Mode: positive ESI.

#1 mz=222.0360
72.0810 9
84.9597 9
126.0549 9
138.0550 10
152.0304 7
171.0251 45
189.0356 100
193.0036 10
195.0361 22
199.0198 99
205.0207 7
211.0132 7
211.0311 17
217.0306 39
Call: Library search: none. No confident formula. By mass alone: 138.0550 C7H8NO2+, 126.0549 C6H8NO2+. It comes off at 0.4 min.

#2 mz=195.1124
70.0654 8 C4H8N+
84.9597 14
86.0965 7 C5H12N+
89.0597 100
98.0600 12 C5H8NO+ (loss of C5H7NO)
133.0858 22
135.0440 16 C8H7O2+ (loss of C2H8N2)
136.0757 8 C8H10NO+ (loss of C2H5NO)
136.1119 9 C9H14N+ (loss of CHNO2)
149.0117 6
150.0914 9 C9H12NO+ (loss of CH3NO)
150.1276 11
168.1019 10 C9H14NO2+ (loss of HCN)
195.1130 22 precursor
Call: Ion formula probably C10H15N2O2+. Estimated probability 0.87. It comes off at 0.8 min.
Chance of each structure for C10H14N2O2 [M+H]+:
  O=C1C2CCCN2C(=O)C2CCCN12 (20%)
  none of these (80%)

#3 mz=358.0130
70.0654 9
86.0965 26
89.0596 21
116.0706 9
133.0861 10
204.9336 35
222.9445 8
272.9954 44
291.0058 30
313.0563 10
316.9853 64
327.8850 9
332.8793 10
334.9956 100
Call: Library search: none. No confident formula. By mass alone: 116.0706 C5H10NO2+, 89.0596 C4H9O2+, 86.0965 C5H12N+, 70.0654 C4H8N+. It comes off at 0.9 min.

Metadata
Species: Homo sapiens
Instrument: Q Exactive
Study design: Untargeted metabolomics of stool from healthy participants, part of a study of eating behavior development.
Sample metadata: material: stool; method: C18 RP-UHPLC, Q Exactive, positive mode; extract: ethanol-water (9:1); clinical group: healthy
Dataset: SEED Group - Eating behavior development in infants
Keywords: Metabolomics
Accession: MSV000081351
